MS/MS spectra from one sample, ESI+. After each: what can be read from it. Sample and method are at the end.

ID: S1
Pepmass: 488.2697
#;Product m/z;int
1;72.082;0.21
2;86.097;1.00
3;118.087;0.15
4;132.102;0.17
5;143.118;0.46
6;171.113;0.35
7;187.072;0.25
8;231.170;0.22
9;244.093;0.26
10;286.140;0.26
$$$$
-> Likely formula C21H37N5O8 ([M+H]+, ion C21H38N5O8+). A better scan would help confirm this. Confidence 0.76. Retention 9.2 min.
Assigned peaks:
- 72.082 C4H10N+
- 86.097 C5H12N+
- 118.087 C5H12NO2+
- 132.102 C6H14NO2+
- 143.118 C7H15N2O+
- 171.113 C8H15N2O2+
- 187.072 C7H11N2O4+
- 231.170 C11H23N2O3+
- 244.093 C9H14N3O5+
- 286.140 C12H20N3O5+

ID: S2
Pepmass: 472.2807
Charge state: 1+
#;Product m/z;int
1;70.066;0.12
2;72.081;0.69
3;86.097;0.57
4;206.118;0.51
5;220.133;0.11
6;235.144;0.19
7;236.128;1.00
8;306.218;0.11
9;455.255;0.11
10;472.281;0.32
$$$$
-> Likely formula C26H37N3O5 ([M+H]+, ion C26H38N3O5+). Class: Phenols. A better scan would help confirm this. Confidence 0.80. Retention 9.2 min.
Possible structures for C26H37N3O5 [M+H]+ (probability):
- COc1cc(CCC(=O)NCCCCNCCCNC(=O)CCc2ccc(O)cc2)ccc1O (in silico) 0.15
- none of these 0.85
Assigned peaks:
- 70.066 C4H8N+
- 72.081 C4H10N+
- 86.097 C5H12N+
- 206.118 C12H16NO2+
- 220.133 C13H18NO2+
- 235.144 C13H19N2O2+
- 236.128 C13H18NO3+
- 306.218 C17H28N3O2+
- 455.255 C26H35N2O5+
- 472.281 C26H38N3O5+ precursor

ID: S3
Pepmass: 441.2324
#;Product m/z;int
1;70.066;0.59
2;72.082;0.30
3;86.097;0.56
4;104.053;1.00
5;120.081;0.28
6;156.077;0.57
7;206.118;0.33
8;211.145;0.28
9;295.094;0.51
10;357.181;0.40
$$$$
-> Likely formula C20H32N4O7 ([M+H]+, ion C20H33N4O7+). A better scan would help confirm this. Confidence 0.79. Retention 9.2 min.
Assigned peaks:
- 70.066 C4H8N+
- 72.082 C4H10N+
- 86.097 C5H12N+
- 120.081 C8H10N+
- 156.077 C6H10N3O2+
- 206.118 C12H16NO2+
- 211.145 C11H19N2O2+
- 295.094 C13H15N2O6+

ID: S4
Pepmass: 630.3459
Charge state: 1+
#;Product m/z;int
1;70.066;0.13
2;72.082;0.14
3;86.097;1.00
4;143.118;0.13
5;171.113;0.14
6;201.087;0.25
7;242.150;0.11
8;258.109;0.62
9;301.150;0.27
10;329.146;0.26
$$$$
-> Small ions: 86.097 C5H12N+, 72.082 C4H10N+, 70.066 C4H8N+. No formula scored well. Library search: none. Retention 9.2 min.

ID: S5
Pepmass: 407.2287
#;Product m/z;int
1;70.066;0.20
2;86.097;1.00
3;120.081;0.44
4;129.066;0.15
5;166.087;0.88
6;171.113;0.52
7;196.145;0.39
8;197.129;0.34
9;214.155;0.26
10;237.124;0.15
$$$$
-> Tentatively Gln-Ile-Phe, CCC(C)C(NC(=O)C(N)CCC(N)=O)C(=O)NC(Cc1ccccc1)C(=O)O or a related isomer (C20H30N4O5, [M+H]+). Class: Polypeptides. Confidence 0.52. Retention 9.2 min.
Possible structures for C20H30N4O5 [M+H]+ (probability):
- Gln-Ile-Phe, CCC(C)C(NC(=O)C(N)CCC(N)=O)C(=O)NC(Cc1ccccc1)C(=O)O 0.22
- Gln-Leu-Phe, CC(C)CC(NC(=O)C(N)CCC(N)=O)C(=O)NC(Cc1ccccc1)C(=O)O 0.08
- none of these 0.70
Assigned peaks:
- 70.066 C4H8N+
- 86.097 C5H12N+
- 120.081 C8H10N+
- 129.066 C5H9N2O2+
- 166.087 C9H12NO2+
- 171.113 C8H15N2O2+
- 196.145 C10H18N3O+
- 197.129 C10H17N2O2+
- 214.155 C10H20N3O2+
- 237.124 C12H17N2O3+

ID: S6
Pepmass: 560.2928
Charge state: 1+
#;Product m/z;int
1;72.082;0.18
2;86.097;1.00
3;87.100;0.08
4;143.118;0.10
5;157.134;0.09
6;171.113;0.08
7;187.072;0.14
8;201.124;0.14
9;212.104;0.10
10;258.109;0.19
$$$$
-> Likely formula C24H41N5O10 ([M+H]+, ion C24H42N5O10+). A better scan would help confirm this. Confidence 0.92. Retention 9.2 min.
Assigned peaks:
- 72.082 C4H10N+
- 86.097 C5H12N+
- 143.118 C7H15N2O+
- 157.134 C8H17N2O+
- 171.113 C8H15N2O2+
- 187.072 C7H11N2O4+
- 201.124 C9H17N2O3+
- 212.104 C9H14N3O3+
- 258.109 C10H16N3O5+

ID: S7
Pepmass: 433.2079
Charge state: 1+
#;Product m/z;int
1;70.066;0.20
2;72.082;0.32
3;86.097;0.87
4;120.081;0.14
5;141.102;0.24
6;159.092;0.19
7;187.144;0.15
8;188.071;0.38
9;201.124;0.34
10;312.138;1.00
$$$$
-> Tentative composition C21H29N4O6+. Another ion of the same compound would help confirm this. Confidence 0.75. Retention 9.2 min.
Assigned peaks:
- 70.066 C4H8N+
- 72.082 C4H10N+
- 86.097 C5H12N+
- 120.081 C8H10N+
- 141.102 C7H13N2O+
- 159.092 C10H11N2+
- 187.144 C9H19N2O2+
- 188.071 C11H10NO2+
- 201.124 C9H17N2O3+

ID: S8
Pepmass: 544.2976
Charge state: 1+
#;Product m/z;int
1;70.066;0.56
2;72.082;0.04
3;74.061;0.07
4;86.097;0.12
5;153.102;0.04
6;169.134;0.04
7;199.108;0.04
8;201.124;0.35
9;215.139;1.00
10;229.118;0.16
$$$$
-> Tentative composition C24H42N5O9+. A better scan would help confirm this. Confidence 0.73. Retention 9.2 min.
Assigned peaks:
- 70.066 C4H8N+
- 74.061 C3H8NO+
- 86.097 C5H12N+
- 201.124 C9H17N2O3+
- 215.139 C10H19N2O3+
- 229.118 C10H17N2O4+

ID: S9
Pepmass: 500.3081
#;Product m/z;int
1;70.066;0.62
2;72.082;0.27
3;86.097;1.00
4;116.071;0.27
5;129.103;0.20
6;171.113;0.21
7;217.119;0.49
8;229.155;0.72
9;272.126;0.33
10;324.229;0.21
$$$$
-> Likely formula C23H41N5O7 ([M+H]+, ion C23H42N5O7+). Confidence 0.81. Retention 9.2 min.
Assigned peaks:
- 70.066 C4H8N+
- 72.082 C4H10N+
- 86.097 C5H12N+
- 116.071 C5H10NO2+
- 129.103 C6H13N2O+
- 171.113 C8H15N2O2+
- 217.119 C9H17N2O4+
- 229.155 C11H21N2O3+
- 324.229 C17H30N3O3+

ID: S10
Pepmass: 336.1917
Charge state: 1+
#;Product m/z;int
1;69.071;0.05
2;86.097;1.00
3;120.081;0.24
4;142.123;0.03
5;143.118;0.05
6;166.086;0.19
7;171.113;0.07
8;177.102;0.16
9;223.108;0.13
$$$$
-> Tentatively Ile-Gly-Phe, CCC(C)C(N)C(=O)NCC(=O)NC(Cc1ccccc1)C(=O)O or a related isomer (C17H25N3O4, [M+H]+). Class: Polypeptides. Confidence 0.61. Retention 9.3 min.
Possible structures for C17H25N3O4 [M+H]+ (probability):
- Ile-Gly-Phe, CCC(C)C(N)C(=O)NCC(=O)NC(Cc1ccccc1)C(=O)O 0.61
- Leu-Gly-Phe, CC(C)CC(N)C(=O)NCC(=O)NC(Cc1ccccc1)C(=O)O 0.15
- none of these 0.24
Assigned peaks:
- 69.071 C5H9+
- 86.097 C5H12N+
- 120.081 C8H10N+
- 143.118 C7H15N2O+
- 166.086 C9H12NO2+
- 171.113 C8H15N2O2+
- 177.102 C10H13N2O+
- 223.108 C11H15N2O3+

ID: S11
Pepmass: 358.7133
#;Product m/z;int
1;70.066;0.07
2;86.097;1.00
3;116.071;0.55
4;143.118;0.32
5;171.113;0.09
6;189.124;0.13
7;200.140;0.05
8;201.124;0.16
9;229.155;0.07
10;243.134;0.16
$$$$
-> Small ions: 116.071 C5H10NO2+, 86.097 C5H12N+, 70.066 C4H8N+. No formula scored well. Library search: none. Retention 9.3 min.

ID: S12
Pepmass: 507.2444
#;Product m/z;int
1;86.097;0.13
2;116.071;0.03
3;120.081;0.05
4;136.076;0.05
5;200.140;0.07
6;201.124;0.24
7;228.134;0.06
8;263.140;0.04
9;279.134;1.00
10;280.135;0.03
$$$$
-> Tentative composition C24H35N4O8+. A better scan would help confirm this. Confidence 0.69. Retention 9.3 min.
Assigned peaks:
- 86.097 C5H12N+
- 120.081 C8H10N+
- 136.076 C8H10NO+
- 200.140 C9H18N3O2+
- 201.124 C9H17N2O3+
- 228.134 C10H18N3O3+
- 263.140 C14H19N2O3+
- 279.134 C14H19N2O4+

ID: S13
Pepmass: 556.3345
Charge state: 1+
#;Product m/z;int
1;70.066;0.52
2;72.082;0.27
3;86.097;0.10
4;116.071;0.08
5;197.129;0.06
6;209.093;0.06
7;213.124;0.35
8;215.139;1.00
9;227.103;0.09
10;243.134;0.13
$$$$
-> Tentative composition C26H46N5O8+. Confidence 0.85. Retention 9.3 min.
Assigned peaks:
- 70.066 C4H8N+
- 72.082 C4H10N+
- 86.097 C5H12N+
- 116.071 C5H10NO2+
- 197.129 C10H17N2O2+
- 209.093 C10H13N2O3+
- 213.124 C10H17N2O3+
- 215.139 C10H19N2O3+
- 227.103 C10H15N2O4+
- 243.134 C11H19N2O4+

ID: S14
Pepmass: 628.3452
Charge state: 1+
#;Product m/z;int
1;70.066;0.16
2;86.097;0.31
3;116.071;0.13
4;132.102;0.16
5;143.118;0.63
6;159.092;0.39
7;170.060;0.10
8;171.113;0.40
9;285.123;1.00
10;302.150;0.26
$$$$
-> Small ions: 159.092 C10H11N2+, 116.071 C5H10NO2+, 86.097 C5H12N+, 70.066 C4H8N+. No formula scored well. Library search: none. Retention 9.3 min.

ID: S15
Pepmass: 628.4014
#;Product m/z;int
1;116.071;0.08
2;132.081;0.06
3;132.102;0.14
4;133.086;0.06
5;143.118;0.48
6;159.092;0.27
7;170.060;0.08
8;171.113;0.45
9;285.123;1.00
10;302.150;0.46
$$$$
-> Small ions: 159.092 C10H11N2+, 132.081 C9H10N+, 116.071 C5H10NO2+. No formula scored well. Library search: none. Retention 9.3 min.

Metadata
Sample origin: Mus musculus
MS platform: Q-Exactive
Study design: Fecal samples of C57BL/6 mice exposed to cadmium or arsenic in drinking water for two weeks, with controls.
Time: 2 weeks exposure
Material: feces
Strain: C57BL/6
Method: nanoLC Q-Exactive positive DDA
Medium: drinking water
Dataset: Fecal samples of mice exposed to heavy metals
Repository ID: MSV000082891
